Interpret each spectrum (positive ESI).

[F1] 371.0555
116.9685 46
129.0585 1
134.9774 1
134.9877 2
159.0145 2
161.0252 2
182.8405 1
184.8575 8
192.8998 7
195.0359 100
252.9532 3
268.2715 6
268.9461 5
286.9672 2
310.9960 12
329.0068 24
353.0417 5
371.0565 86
Reads as metal adduct ion. This scan alone may not settle the call. Estimated probability 0.73. tR 532 s.

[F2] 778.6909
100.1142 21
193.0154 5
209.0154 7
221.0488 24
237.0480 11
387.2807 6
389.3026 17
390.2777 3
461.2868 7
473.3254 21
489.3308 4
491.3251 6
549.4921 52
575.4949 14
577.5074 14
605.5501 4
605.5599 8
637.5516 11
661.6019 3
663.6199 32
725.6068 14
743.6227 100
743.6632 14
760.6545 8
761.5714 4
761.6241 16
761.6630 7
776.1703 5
Tentative composition C48H92NO6+. tR 546 s.

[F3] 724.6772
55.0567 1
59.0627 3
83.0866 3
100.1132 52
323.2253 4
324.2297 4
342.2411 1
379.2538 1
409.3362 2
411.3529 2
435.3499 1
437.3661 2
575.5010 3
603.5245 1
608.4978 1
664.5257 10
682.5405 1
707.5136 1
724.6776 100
Fragments with one fitting formula: 100.1132 C6H14N+, 83.0866 C6H11+. No confident formula. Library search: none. tR 536 s.

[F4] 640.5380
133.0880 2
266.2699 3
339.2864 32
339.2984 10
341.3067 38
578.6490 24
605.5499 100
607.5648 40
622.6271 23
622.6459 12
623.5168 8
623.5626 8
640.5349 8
Reads as inorganic or metal-containing ion. Estimated probability 0.80. tR 535 s.

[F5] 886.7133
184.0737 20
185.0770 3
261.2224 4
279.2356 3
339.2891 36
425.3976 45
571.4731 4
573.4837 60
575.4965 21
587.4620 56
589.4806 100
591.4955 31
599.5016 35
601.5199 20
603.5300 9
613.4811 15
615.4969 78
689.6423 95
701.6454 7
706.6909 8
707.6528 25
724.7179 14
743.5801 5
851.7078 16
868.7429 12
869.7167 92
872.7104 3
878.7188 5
A weak lead: HexCer 48:5;O3, C54H97NO9, [M+H-H2O]+. Estimated probability 0.56. tR 548 s.
Peaks:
- 743.5801 C46H79O7+ loss of C8H17NO
- 706.6909 C49H88NO+ loss of C5H8O7
- 701.6454 C46H85O4+ loss of C8H11NO4
- 689.6423 C45H85O4+ loss of C9H11NO4
- 615.4969 C39H67O5+
- 613.4811 C39H65O5+
- 603.5300 C39H71O4+
- 601.5199 C39H69O4+
- 599.5016 C39H67O4+
- 591.4955 C37H67O5+
- 589.4806 C37H65O5+
- 587.4620 C37H63O5+
- 573.4837 C37H65O4+
- 425.3976 C27H53O3+
- 339.2891 C21H39O3+

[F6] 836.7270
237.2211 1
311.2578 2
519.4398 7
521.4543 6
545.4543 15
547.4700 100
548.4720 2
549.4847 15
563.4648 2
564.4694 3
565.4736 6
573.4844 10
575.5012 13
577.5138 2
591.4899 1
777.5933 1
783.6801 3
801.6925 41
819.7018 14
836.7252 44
Tentative composition C51H98NO7+. tR 532 s.
Peaks:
- 836.7252 precursor
- 819.7018 C51H95O7+ loss of NH3
- 801.6925 C51H93O6+ loss of H2O + NH3
- 575.5012 C37H67O4+
- 549.4847 C35H65O4+
- 547.4700 C35H63O4+
- 521.4543 C33H61O4+
- 519.4398 C33H59O4+

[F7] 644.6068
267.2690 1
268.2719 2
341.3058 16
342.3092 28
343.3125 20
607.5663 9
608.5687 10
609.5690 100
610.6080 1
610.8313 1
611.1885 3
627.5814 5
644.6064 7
Composition C39H80NO5+; not identified further. Likely class: Glycerolipids. The selected precursor is its M+2 isotope peak. Estimated probability 0.93. tR 535 s.

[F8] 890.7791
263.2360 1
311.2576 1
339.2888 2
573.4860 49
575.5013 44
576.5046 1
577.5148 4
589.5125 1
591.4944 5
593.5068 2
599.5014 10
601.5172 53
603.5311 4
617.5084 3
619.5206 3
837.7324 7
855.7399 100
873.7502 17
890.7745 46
Tentative composition C55H104NO7+. tR 551 s.
Peaks:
- 890.7745 precursor
- 873.7502 C55H101O7+ loss of NH3
- 855.7399 C55H99O6+ loss of H2O + NH3
- 837.7324 C55H97O5+ loss of 2 H2O + NH3
- 603.5311 C39H71O4+
- 601.5172 C39H69O4+
- 591.4944 C37H67O5+
- 577.5148 C37H69O4+
- 575.5013 C37H67O4+
- 573.4860 C37H65O4+

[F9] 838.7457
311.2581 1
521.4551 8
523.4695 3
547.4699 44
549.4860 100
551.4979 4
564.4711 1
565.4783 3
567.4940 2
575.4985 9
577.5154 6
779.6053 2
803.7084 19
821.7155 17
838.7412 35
C51H100NO7+; most likely C51H96O7 as [M+NH4]+. No structure assigned. Likely class: Glycerolipids. Estimated probability 0.94. tR 548 s.
Peaks:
- 838.7412 precursor
- 803.7084 C51H95O6+ loss of H2O + NH3
- 577.5154 C37H69O4+
- 549.4860 C35H65O4+
- 521.4551 C33H61O4+

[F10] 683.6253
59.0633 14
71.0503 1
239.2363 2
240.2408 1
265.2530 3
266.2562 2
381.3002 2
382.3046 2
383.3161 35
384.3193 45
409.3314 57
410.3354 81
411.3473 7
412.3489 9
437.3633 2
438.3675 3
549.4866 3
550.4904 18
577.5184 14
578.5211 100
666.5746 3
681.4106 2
Composition C41H83N2O5+; not identified further. This ion alone may not settle the call. tR 536 s.

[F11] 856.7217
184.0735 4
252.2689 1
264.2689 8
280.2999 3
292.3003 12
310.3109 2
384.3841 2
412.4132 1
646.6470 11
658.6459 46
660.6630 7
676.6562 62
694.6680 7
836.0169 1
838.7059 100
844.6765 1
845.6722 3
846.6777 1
A weak lead: HexCer 44:1;O3, C50H97NO9, [M+H]+. Estimated probability 0.50. tR 520 s.
Peaks:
- 838.7059 C50H96NO8+ loss of H2O
- 694.6680 C44H88NO4+ loss of C6H10O5
- 676.6562 C44H86NO3+ loss of C6H12O6
- 660.6630 C44H86NO2+ loss of C6H12O7
- 658.6459 C44H84NO2+ loss of C6H14O7
- 646.6470 C43H84NO2+
- 292.3003 C20H38N+
- 264.2689 C18H34N+

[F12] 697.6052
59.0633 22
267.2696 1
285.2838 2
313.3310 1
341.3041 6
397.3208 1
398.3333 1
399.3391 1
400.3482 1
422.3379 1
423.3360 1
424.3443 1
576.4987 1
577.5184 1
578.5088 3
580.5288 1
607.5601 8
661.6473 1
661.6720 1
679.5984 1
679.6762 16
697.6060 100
Composition C41H81N2O6+; not identified further. This ion alone may not settle the call. tR 530 s.

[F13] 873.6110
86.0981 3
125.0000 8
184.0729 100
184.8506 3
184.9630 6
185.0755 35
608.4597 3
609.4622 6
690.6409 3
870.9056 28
C50H86N2O8P+; most likely C50H82NO8P as [M+NH4]+. No structure assigned. Estimated probability 0.78. tR 554 s.
Peaks:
- 184.0729 C5H15NO4P+
- 125.0000 C2H6O4P+

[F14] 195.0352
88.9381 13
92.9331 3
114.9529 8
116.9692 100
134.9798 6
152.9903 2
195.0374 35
Reads as inorganic or metal-containing ion. Estimated probability 0.80. tR 545 s.

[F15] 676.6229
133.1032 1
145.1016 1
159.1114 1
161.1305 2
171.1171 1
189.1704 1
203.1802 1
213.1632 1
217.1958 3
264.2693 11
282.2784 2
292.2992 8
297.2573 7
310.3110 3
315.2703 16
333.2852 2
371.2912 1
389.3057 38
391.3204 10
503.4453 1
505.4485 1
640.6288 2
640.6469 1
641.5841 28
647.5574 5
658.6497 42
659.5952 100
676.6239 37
Tentative composition C43H82NO4+. tR 535 s.
Peaks:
- 676.6239 precursor
- 659.5952 C43H79O4+ loss of NH3
- 641.5841 C43H77O3+ loss of H2O + NH3
- 391.3204 C25H43O3+
- 315.2703 C22H35O+
- 297.2573 C22H33+
- 292.2992 C20H38N+
- 264.2693 C18H34N+

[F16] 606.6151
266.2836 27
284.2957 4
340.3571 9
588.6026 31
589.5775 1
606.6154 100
Composition C40H80NO2+; not identified further. Likely class: Sphingolipids. Estimated probability 1.00. tR 520 s.
Candidates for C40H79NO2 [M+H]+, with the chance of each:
- N-[(E,2S,3R)-3-hydroxyoctadec-4-en-2-yl]docosanamide, CCCCCCCCCCCCCC=CC(O)C(C)NC(=O)CCCCCCCCCCCCCCCCCCCCC: 43%
- CCCCCCCCCCCCCC=CC(O)CCNC(=O)CCCCCCCCCCCCCCCCCCCCC (in silico): 3%
- CCCCCCCCCCCCCC=CCC(CO)NC(=O)CCCCCCCCCCCCCCCCCCCCC (in silico): 3%
- something else: 51%
Peaks:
- 606.6154 precursor
- 340.3571 C22H46NO+
- 284.2957 C18H38NO+
- 266.2836 C18H36N+

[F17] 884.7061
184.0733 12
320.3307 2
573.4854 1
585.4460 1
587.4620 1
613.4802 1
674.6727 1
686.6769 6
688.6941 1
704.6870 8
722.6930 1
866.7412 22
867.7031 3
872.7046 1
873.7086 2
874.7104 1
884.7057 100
Tentative composition C51H99NO8P+. Estimated probability 0.57. tR 544 s.
Peaks:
- 884.7057 precursor
- 320.3307 C22H42N+
- 184.0733 C5H15NO4P+

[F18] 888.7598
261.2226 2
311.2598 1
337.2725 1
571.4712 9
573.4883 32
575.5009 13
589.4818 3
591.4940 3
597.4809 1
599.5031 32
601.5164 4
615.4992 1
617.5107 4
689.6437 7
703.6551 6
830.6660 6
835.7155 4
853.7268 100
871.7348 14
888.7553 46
C55H102NO7+; most likely C55H98O7 as [M+NH4]+. No structure assigned. Likely class: Glycerolipids. Estimated probability 0.90. tR 537 s.
Peaks:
- 888.7553 precursor
- 871.7348 C55H99O7+ loss of NH3
- 853.7268 C55H97O6+ loss of H2O + NH3
- 703.6551 C46H87O4+ loss of C9H15NO3
- 689.6437 C45H85O4+ loss of C10H17NO3
- 599.5031 C39H67O4+
- 575.5009 C37H67O4+
- 573.4883 C37H65O4+
- 571.4712 C37H63O4+

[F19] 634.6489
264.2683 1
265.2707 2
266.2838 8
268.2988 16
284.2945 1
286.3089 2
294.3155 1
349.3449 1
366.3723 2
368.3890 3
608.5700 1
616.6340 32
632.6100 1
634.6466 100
Composition C42H84NO2+; not identified further. Estimated probability 1.00. tR 540 s.
Candidates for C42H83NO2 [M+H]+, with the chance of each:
- N-[(E,2S,3R)-3-hydroxyoctadec-4-en-2-yl]tetracosanamide, CCCCCCCCCCCCCC=CC(O)C(C)NC(=O)CCCCCCCCCCCCCCCCCCCCCCC: 30%
- something else: 70%
Peaks:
- 634.6466 precursor
- 616.6340 C42H82NO+ loss of H2O
- 368.3890 C24H50NO+
- 366.3723 C24H48NO+
- 286.3089 C18H40NO+
- 284.2945 C18H38NO+
- 268.2988 C18H38N+
- 266.2838 C18H36N+

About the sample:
Organism or sample type: Mus musculus
Run details: material: sciatic nerve; method: QTOF positive mode; treatment: control diet; time: 36 weeks of age; genotype: wild type; strain: BTBR
Dataset: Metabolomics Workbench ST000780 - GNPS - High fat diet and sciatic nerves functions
Tags: Metabolomics Workbench, ST000780, MS analysis
MassIVE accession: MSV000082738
